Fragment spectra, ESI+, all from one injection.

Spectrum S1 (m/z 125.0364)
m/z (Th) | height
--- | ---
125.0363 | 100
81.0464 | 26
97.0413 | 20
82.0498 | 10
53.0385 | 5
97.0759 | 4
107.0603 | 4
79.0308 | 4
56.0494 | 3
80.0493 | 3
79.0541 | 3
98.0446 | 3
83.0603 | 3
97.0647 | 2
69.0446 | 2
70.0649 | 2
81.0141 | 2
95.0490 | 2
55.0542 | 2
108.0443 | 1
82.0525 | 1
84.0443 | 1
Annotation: Mass differences fit CO to 97.0413, CO2 to 81.0464. Small ions: 69.0446 C3H5N2+, 53.0385 C4H5+. The spectrum may be mixed. RT 4.8 min. Energy setting: 35.

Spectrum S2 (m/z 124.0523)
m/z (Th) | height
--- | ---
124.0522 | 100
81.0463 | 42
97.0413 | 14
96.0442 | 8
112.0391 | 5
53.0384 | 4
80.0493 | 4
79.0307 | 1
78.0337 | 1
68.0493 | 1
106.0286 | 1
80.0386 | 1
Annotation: Mass differences fit HCN to 97.0413, HNCO to 81.0463. Small ions: 96.0442 C5H6NO+, 80.0493 C5H6N+, 53.0384 C4H5+. Ranked ion formulas (unconfirmed): C3H11NO2P+ (score 0.10, explains 51%). RT 4.8 min. Energy setting: 35.

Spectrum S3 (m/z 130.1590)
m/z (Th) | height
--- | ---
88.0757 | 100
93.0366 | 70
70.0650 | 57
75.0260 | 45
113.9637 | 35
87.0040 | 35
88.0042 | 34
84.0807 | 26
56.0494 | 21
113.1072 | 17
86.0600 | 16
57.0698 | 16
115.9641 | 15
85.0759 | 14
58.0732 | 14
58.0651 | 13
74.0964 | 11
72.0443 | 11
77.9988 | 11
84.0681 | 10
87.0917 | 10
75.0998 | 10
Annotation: Composition C8H20N+; not identified further. This scan alone may not settle the call. Much of the strong signal is not assigned to this ion. RT 4.8 min. Energy setting: 35.

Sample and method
Source: Homo sapiens
Instrument: Thermo Orbitrap Fusion Lumos Tribrid
Run details: material: pre-infusion CD19 CAR-T cells; method: reversed-phase positive mode; clinical group: leukemia; outcome: Short term responders; sample source: CAR-T cells
Study: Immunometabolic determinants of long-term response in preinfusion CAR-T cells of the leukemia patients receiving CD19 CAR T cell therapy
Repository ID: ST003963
